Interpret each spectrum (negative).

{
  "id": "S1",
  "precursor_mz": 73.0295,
  "peakList": [[73.0295, 100, "C3H5O2- precursor"], [44.9983, 9, "CHO2-"], [60.4652, 1], [60.2917, 1], [59.5016, 1]]
}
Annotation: Ion formula C3H5O2-; adduct and structure open. A better scan would help confirm this. Confidence 0.98. Eluted at 5.3 min. Collision energy 77.
Possible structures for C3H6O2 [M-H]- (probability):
  propionate, CCC(=O)O 26%
  none of these 74%

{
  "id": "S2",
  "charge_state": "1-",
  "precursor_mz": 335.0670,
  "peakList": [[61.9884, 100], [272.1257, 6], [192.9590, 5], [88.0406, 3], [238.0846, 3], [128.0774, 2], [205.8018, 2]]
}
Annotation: Ranked ion formulas (unconfirmed): C18H11N2O5- (56% of fragment height). Eluted at 5.4 min. Collision energy 77.

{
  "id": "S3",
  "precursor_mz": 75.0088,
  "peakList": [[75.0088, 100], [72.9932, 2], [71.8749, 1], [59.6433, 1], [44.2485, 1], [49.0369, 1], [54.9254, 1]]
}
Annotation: Likely formula C2H4O3 ([M-H]-, ion C2H3O3-). Eluted at 5.4 min. Collision energy 77.

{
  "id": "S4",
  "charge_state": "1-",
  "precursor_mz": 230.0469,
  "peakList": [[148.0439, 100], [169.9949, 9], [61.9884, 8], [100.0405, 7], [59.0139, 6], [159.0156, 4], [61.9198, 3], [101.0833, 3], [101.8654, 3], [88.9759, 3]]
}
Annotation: Fragments with one fitting formula: 59.0139 C2H3O2-. Eluted at 5.4 min. Collision energy 77.

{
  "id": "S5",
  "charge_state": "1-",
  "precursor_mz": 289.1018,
  "peakList": [[61.9884, 100], [157.0772, 81, "C10H9N2-"], [171.0929, 75, "C11H11N2-"], [87.0275, 67, "C4H7S-"], [131.0176, 55, "C5H7O2S-"], [148.0442, 41, "C5H10NO2S-"], [165.2072, 27], [156.0693, 26, "C10H8N2-•"], [115.9823, 25], [91.0890, 25], [219.1424, 24]]
}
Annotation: Ion formula C15H17N2O2S-; adduct and structure open. This ion alone may not settle the call. Confidence 0.92. Eluted at 5.4 min. Collision energy 77.

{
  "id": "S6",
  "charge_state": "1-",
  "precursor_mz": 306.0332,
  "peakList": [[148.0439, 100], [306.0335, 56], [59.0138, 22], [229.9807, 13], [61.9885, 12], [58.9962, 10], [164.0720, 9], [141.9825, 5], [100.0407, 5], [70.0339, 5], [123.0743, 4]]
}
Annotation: Fragments with one fitting formula: 59.0138 C2H3O2-. Ranked ion formulas (unconfirmed): C7H18NO6P2S- (80% of fragment height). Eluted at 5.4 min. Collision energy 77.

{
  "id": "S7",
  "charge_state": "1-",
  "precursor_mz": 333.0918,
  "peakList": [[59.0139, 100, "C2H3O2-"], [211.1251, 75, "C14H15N2-"], [61.9885, 71], [169.9948, 68], [157.0772, 63, "C10H9N2-"], [255.1133, 62, "C15H15N2O2-"], [174.9927, 59], [68.0413, 55], [296.8587, 54], [171.0933, 51, "C11H11N2-"], [237.8493, 51], [59.9950, 51], [130.1222, 47]]
}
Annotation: Ion formula probably C16H17N2O4S-. Confidence 0.51. Eluted at 5.4 min. Collision energy 77.

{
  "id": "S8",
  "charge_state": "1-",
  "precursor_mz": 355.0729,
  "peakList": [[157.0772, 100], [311.0839, 5, "C15H16N2NaO2S-"], [156.0697, 3], [61.9884, 2], [158.0808, 2]]
}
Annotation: Likely formula C16H18N2O4S ([M+Na-2H]-, ion C16H16N2NaO4S-). This ion alone may not settle the call. Confidence 0.71. Eluted at 5.4 min. Collision energy 77.

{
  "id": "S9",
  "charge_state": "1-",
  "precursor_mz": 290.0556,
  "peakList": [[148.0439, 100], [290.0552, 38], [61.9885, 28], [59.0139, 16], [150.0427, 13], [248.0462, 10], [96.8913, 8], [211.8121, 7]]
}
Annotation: Fragments with one fitting formula: 59.0139 C2H3O2-. The spectrum may be mixed. Eluted at 5.4 min. Collision energy 77.

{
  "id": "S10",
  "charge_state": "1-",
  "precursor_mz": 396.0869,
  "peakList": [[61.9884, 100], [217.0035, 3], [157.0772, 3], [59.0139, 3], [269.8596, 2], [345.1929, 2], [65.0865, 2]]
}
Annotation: Ranked ion formulas (unconfirmed): C16H18N3O7S- (69% of fragment height). Eluted at 5.4 min. Collision energy 77.

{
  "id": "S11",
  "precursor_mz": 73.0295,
  "peakList": [[73.0296, 100, "C3H5O2- precursor"], [44.9983, 6, "CHO2-"], [47.8802, 1], [64.3883, 1], [42.5105, 1]]
}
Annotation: Ion formula C3H5O2-; adduct and structure open. A better scan would help confirm this. Confidence 0.98. Eluted at 5.4 min. Collision energy 77.
Possible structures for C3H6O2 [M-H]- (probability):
  propionate, CCC(=O)O 9%
  Hydroxyacetone, CC(=O)CO 5%
  Methyl acetate, COC(C)=O 3%
  none of these 83%

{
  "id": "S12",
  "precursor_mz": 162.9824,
  "peakList": [[118.9927, 100, "C2F5-"], [61.9884, 32], [68.0256, 6], [106.0541, 4], [119.0505, 4], [47.9168, 3], [151.8504, 3], [90.9846, 3], [66.9128, 3]]
}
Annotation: Ion formula probably C3F5O2-. Confidence 0.87. Eluted at 5.4 min. Collision energy 77.

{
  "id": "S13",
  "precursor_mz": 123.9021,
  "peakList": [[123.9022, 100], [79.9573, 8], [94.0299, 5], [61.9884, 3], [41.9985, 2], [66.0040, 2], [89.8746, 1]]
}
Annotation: Likely inorganic or metal-containing ion. A better scan would help confirm this. Confidence 0.78. Eluted at 5.4 min. Collision energy 77.

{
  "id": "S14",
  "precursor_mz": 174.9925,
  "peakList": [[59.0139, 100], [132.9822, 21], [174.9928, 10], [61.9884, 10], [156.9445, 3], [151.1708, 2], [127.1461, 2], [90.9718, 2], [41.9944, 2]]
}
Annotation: Precursor loses C2H2O to 132.9822. Fragments with one fitting formula: 59.0139 C2H3O2-. Eluted at 5.4 min. Collision energy 77.

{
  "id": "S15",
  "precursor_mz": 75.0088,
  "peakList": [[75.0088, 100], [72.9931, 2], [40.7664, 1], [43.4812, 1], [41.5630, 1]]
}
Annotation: Ion formula C2H3O3-; adduct and structure open. A better scan would help confirm this. Eluted at 5.5 min. Collision energy 77.

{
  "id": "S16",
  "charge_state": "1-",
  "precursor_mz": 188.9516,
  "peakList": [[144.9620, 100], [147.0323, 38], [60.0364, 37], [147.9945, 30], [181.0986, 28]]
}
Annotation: Likely formula C7H4Cl2O2 ([M-H]-, ion C7H3Cl2O2-). Eluted at 5.5 min. Collision energy 77.

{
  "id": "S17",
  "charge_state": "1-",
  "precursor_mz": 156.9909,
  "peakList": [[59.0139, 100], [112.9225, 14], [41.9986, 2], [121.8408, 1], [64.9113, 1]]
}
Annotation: Precursor loses H3PO4 to 59.0139. Fragments with one fitting formula: 59.0139 C2H3O2-. Eluted at 5.5 min. Collision energy 77.

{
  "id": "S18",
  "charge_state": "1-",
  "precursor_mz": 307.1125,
  "peakList": [[229.1346, 100, "C14H17N2O-"], [137.0720, 17, "C7H9N2O-"], [82.0172, 8], [83.0251, 7, "C3H3N2O-"], [117.0346, 6, "C8H5O-"], [91.0553, 4, "C7H7-"], [158.0610, 4], [128.0540, 3], [230.1380, 2], [273.1259, 1]]
}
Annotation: [M-H]- of C15H20N2O3S, probably benzylpenilloic acid, CC1(C)SC(CNC(=O)Cc2ccccc2)NC1C(=O)O. Confidence 0.73. Eluted at 5.5 min. Collision energy 77.
Possible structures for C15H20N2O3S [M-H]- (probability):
  benzylpenilloic acid, CC1(C)SC(CNC(=O)Cc2ccccc2)NC1C(=O)O 73%
  none of these 27%

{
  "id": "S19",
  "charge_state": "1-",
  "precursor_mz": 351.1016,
  "peakList": [[229.1348, 100, "C14H17N2O-"], [61.9884, 20], [137.0723, 10, "C7H9N2O-"], [192.9590, 7], [82.0172, 6], [91.0553, 5, "C7H7-"], [92.0387, 5], [84.9315, 5], [240.2567, 4]]
}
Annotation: Ion formula probably C16H19N2O5S-. This ion alone may not settle the call. Confidence 0.66. Eluted at 5.5 min. Collision energy 77.

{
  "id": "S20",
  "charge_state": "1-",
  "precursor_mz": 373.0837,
  "peakList": [[229.1347, 100, "C14H17N2O-"], [285.1044, 41, "C14H18N2NaOS-"], [137.0721, 18, "C7H9N2O-"], [329.0945, 15, "C15H18N2NaO3S-"], [82.0173, 8], [83.0251, 7, "C3H3N2O-"], [255.0749, 5, "C12H12N2NaO3-"], [91.0554, 5, "C7H7-"], [117.0345, 4, "C8H5O-"], [158.0613, 3], [61.9885, 3], [230.1382, 2], [73.0118, 2], [98.0249, 2], [286.1079, 1], [162.0565, 1], [128.0544, 1], [163.0123, 1]]
}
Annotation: Likely formula C16H20N2O5S ([M+Na-2H]-, ion C16H18N2NaO5S-). This ion alone may not settle the call. Confidence 0.88. Eluted at 5.5 min. Collision energy 77.

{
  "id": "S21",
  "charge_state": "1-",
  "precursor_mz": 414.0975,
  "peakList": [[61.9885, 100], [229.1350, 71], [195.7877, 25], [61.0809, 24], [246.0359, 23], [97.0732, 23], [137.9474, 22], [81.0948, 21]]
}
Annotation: Ranked ion formulas (unconfirmed): C16H20N3O8S- (49% of fragment height). Eluted at 5.5 min. Collision energy 77.

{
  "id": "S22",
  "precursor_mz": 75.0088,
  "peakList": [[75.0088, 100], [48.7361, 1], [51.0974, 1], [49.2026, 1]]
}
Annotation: Ion formula C2H3O3-; adduct and structure open. A better scan would help confirm this. Eluted at 5.5 min. Collision energy 77.

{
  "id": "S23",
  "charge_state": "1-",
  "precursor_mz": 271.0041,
  "peakList": [[124.0074, 100, "C2H6NO3S-"], [79.9574, 39]]
}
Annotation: Ion formula probably C4H12N2NaO6S2-. This ion alone may not settle the call. Confidence 0.82. Eluted at 5.6 min. Collision energy 77.

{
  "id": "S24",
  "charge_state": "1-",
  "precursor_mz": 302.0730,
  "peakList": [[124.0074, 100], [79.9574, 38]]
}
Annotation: Ion formula probably C8H16NO11-. This ion alone may not settle the call. Some main peaks are unassigned, so the spectrum may be mixed. Eluted at 5.6 min. Collision energy 77.

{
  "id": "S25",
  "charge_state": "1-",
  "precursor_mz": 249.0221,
  "peakList": [[124.0075, 100, "C2H6NO3S-"], [79.9574, 35]]
}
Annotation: Ion formula probably C4H13N2O6S2-. Confidence 0.84. Eluted at 5.6 min. Collision energy 77.

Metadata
Sample origin: Mus musculus
Acquired on: Thermo orbitrap exploris 240
Run details: time: 24 h; material: differentiated brown adipocytes; genotype: MBC knockout; treatment: 13C-labelled BCAA (Leu, Ile, Val) tracer; Cell; chromatography: HILIC; ACQUITY UPLC BEH Amide (100 × 2.1mm, 1.7um)
Title: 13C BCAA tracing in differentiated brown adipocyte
